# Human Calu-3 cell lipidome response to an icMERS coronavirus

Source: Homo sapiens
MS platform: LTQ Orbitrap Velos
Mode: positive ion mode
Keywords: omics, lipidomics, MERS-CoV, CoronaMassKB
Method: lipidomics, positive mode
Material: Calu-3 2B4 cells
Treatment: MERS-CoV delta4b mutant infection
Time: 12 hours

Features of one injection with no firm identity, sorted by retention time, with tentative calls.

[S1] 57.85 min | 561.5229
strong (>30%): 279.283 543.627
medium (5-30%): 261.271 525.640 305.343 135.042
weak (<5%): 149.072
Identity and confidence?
Ion formula probably C37H69O3+. A better scan would help confirm this. Much of the strong signal is not assigned to this ion.

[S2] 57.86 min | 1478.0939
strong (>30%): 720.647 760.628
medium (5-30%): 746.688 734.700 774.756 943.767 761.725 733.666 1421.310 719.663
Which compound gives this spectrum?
Ion formula probably C82H156N2NaO14P2+. This ion alone may not settle the call. Much of the strong signal is not assigned to this ion.

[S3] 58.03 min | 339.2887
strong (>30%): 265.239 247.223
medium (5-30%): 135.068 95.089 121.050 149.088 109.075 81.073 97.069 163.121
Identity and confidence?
The ion is C21H39O3+. A better scan would help confirm this. Much of the strong signal is not assigned to this ion.

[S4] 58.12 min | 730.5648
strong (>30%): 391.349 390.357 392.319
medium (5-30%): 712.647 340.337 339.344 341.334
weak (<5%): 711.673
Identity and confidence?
Ion formula probably C41H79NO7P+. What was isolated is the M+2 isotope of that ion.

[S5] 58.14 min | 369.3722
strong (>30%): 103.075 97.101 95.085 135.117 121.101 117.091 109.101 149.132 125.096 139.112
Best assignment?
Tentatively Methyl tricosanoate, CCCCCCCCCCCCCCCCCCCCCCC(=O)OC or a related isomer (C24H48O2, [M+H]+).
Ranked candidates for C24H48O2 [M+H]+: Methyl tricosanoate, CCCCCCCCCCCCCCCCCCCCCCC(=O)OC: 0.40; Ethyl docosanoate, CCCCCCCCCCCCCCCCCCCCCC(=O)OCC: 0.05; something else: 0.55
Peaks: 95.085: C7H11+; 97.101: C7H13+; 103.075: C5H11O2+; 109.101: C8H13+; 117.091: C6H13O2+; 121.101: C9H13+; 125.096: C8H13O+; 135.117: C10H15+; 139.112: C9H15O+; 149.132: C11H17+

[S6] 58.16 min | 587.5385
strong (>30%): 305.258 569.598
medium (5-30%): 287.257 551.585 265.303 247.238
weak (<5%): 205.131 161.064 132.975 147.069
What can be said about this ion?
Ion formula probably C39H71O3+. A better scan would help confirm this. Much of the strong signal is not assigned to this ion.

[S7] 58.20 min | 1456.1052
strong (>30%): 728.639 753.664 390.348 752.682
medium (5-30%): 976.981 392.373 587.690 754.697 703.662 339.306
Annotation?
Ion formula probably C82H157N2O14P2+. This ion alone may not settle the call. Much of the strong signal is not assigned to this ion.

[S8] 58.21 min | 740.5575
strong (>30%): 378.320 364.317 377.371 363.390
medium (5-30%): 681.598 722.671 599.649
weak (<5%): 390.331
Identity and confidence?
The ion is C42H79NO7P+. A better scan would help confirm this. Much of the strong signal is not assigned to this ion.

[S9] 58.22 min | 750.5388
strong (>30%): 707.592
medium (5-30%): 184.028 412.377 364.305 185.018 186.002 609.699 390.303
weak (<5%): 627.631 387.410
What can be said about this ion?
Ion formula probably C41H78NNaO7P+. A better scan would help confirm this. Much of the strong signal is not assigned to this ion.

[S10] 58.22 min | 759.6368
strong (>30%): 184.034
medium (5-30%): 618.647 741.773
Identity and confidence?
Ion formula probably C43H88N2O6P+. A better scan would help confirm this. Much of the strong signal is not assigned to this ion.

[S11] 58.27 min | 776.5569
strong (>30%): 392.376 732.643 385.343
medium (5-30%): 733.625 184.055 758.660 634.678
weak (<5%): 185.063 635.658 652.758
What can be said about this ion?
The ion is C45H79NO7P+. A better scan would help confirm this. Much of the strong signal is not assigned to this ion.

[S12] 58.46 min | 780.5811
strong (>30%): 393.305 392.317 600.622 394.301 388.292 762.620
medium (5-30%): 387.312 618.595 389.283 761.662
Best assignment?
Ion formula probably C45H81NO7P+. What was isolated is the M+2 isotope of that ion.

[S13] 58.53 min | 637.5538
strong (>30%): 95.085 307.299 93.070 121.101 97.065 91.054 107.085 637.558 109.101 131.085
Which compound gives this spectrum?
Ion formula probably C43H73O3+.
Peaks: 91.054: C7H7+; 93.070: C7H9+; 95.085: C7H11+; 97.065: C6H9O+; 107.085: C8H11+; 109.101: C8H13+; 121.101: C9H13+; 131.085: C10H11+; 307.299: C21H39O+; 637.558: C43H73O3+ (precursor)

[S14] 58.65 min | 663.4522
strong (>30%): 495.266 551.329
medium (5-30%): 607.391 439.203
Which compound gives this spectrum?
[M+H]+ of C42H63O4P; probably Tris(2,4-di-tert-butylphenyl)phosphate, CC(C)(C)c1ccc(OP(=O)(Oc2ccc(C(C)(C)C)cc2C(C)(C)C)Oc2ccc(C(C)(C)C)cc2C(C)(C)C)c(C(C)(C)C)c1 or a near isomer.
Ranked candidates for C42H63O4P [M+H]+: Tris(2,4-di-tert-butylphenyl)phosphate, CC(C)(C)c1ccc(OP(=O)(Oc2ccc(C(C)(C)C)cc2C(C)(C)C)Oc2ccc(C(C)(C)C)cc2C(C)(C)C)c(C(C)(C)C)c1: 0.40; tris(3,5-ditert-butylphenyl) phosphate, CC(C)(C)c1cc(OP(=O)(Oc2cc(C(C)(C)C)cc(C(C)(C)C)c2)Oc2cc(C(C)(C)C)cc(C(C)(C)C)c2)cc(C(C)(C)C)c1: 0.04; something else: 0.56
Peaks: 439.203: C26H32O4P+; 495.266: C30H40O4P+; 551.329: C34H48O4P+; 607.391: C38H56O4P+

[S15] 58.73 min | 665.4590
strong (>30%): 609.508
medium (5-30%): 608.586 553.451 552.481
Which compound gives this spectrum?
Ion formula probably C42H64O4P+. What was isolated is the M+2 isotope of that ion.

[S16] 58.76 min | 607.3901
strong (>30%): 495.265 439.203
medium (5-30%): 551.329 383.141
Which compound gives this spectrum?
Likely formula C38H55O4P ([M+H]+, ion C38H56O4P+). Class: Organic phosphoric acids and derivatives.
Ranked candidates for C38H55O4P [M+H]+: CC(C)(C)c1ccc(OP(=O)(Oc2ccc(C(C)(C)C)cc2C(C)(C)C)Oc2ccc(C(C)(C)C)cc2C(C)(C)C)cc1 (in silico): 0.16; (2-tert-butylphenyl) bis(2,4-ditert-butylphenyl) phosphate, CC(C)(C)c1ccc(OP(=O)(Oc2ccccc2C(C)(C)C)Oc2ccc(C(C)(C)C)cc2C(C)(C)C)c(C(C)(C)C)c1: 0.04; something else: 0.80
Peaks: 383.141: C22H24O4P+; 439.203: C26H32O4P+; 495.265: C30H40O4P+; 551.329: C34H48O4P+

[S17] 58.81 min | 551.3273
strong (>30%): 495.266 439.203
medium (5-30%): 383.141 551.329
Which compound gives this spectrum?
Tentatively bis(2,4-ditert-butylphenyl) phenyl phosphate, CC(C)(C)c1ccc(OP(=O)(Oc2ccccc2)Oc2ccc(C(C)(C)C)cc2C(C)(C)C)c(C(C)(C)C)c1 (C34H47O4P, [M+H]+).
Ranked candidates for C34H47O4P [M+H]+: bis(2,4-ditert-butylphenyl) phenyl phosphate, CC(C)(C)c1ccc(OP(=O)(Oc2ccccc2)Oc2ccc(C(C)(C)C)cc2C(C)(C)C)c(C(C)(C)C)c1: 0.54; something else: 0.46
Peaks: 383.141: C22H24O4P+; 439.203: C26H32O4P+; 495.266: C30H40O4P+; 551.329: C34H48O4P+ (precursor)

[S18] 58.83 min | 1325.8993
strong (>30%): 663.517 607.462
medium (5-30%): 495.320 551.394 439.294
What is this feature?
Ion formula probably C84H127O8P2+. This ion alone may not settle the call. Much of the strong signal is not assigned to this ion.

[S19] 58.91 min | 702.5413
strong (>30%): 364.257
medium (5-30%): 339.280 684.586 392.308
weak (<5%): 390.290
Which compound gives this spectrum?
The ion is C39H77NO7P+. A better scan would help confirm this. Much of the strong signal is not assigned to this ion.

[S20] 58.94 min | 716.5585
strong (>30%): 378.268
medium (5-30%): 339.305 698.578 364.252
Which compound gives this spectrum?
Ion formula probably C40H79NO7P+. A better scan would help confirm this.
Peaks: 339.305: C25H39+

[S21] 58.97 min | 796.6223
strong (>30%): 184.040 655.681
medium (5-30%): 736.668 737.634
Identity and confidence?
Ion formula probably C46H87NO7P+. A better scan would help confirm this. Much of the strong signal is not assigned to this ion.

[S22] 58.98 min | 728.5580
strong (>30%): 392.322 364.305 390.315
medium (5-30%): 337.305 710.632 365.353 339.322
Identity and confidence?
Ion formula probably C41H79NO7P+. A better scan would help confirm this.
Peaks: 390.315: C28H40N+

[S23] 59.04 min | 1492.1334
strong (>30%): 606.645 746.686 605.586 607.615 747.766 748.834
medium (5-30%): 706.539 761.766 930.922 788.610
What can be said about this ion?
Ion formula probably C82H161N2O16P2+. This ion alone may not settle the call. Much of the strong signal is not assigned to this ion.

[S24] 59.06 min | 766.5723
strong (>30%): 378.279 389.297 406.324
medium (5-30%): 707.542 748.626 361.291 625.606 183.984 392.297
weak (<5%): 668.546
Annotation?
Ion formula probably C44H81NO7P+.
Peaks: 378.279: C26H36NO+

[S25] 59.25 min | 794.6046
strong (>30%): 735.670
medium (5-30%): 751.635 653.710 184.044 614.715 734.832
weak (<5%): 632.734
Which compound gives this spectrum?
The ion is C46H85NO7P+. A better scan would help confirm this. Much of the strong signal is not assigned to this ion.

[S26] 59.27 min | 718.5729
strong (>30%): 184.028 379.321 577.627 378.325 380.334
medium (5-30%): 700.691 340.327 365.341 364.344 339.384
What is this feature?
Ion formula probably C40H81NO7P+. A better scan would help confirm this.
Peaks: 184.028: C8H9O3P+•; 365.341: C24H45O2+; 379.321: C24H43O3+

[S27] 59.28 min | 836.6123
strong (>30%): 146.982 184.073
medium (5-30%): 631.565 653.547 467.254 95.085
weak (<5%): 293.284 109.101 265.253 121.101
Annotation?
Likely formula C46H88NO8P ([M+Na]+, ion C46H88NNaO8P+). A better scan would help confirm this.
Peaks: 95.085: C7H11+; 109.101: C8H13+; 146.982: C2H5NaO4P+; 293.284: C20H37O+; 467.254: C23H41NaO6P+

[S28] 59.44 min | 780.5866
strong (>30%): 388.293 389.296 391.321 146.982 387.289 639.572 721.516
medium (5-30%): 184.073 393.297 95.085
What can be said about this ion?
Ion formula probably C45H83NO7P+. A better scan would help confirm this.
Peaks: 95.085: C7H11+; 184.073: C5H15NO4P+; 387.289: C25H39O3+; 391.321: C25H43O3+; 639.572: C43H75O3+; 721.516: C42H74O7P+

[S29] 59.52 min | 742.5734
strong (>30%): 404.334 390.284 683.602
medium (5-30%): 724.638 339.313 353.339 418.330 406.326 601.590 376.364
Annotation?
Ion formula probably C42H81NO7P+. A better scan would help confirm this.

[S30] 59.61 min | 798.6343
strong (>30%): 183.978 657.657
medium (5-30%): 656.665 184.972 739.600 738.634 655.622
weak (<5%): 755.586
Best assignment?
Ion formula probably C46H89NO7P+. A better scan would help confirm this.

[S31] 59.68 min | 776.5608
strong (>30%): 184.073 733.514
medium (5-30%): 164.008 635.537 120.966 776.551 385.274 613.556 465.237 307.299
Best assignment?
Ion formula probably C45H79NO7P+. A better scan would help confirm this.
Peaks: 184.073: C5H15NO4P+; 307.299: C21H39O+; 385.274: C25H37O3+; 613.556: C41H73O3+; 733.514: C43H74O7P+; 776.551: C45H79NO7P+ (precursor)

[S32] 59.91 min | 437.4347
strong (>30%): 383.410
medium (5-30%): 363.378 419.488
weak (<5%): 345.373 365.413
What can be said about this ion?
Ion formula probably C29H57O2+. This ion alone may not settle the call. Much of the strong signal is not assigned to this ion.

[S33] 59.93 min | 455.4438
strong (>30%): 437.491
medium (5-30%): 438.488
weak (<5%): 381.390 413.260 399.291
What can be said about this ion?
Ion formula probably C29H59O3+. A better scan would help confirm this. Much of the strong signal is not assigned to this ion.

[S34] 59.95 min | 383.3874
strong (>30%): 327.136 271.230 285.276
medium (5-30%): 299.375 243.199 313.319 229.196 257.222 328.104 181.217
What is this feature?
Ion formula probably C25H51O2+. A better scan would help confirm this. Much of the strong signal is not assigned to this ion.
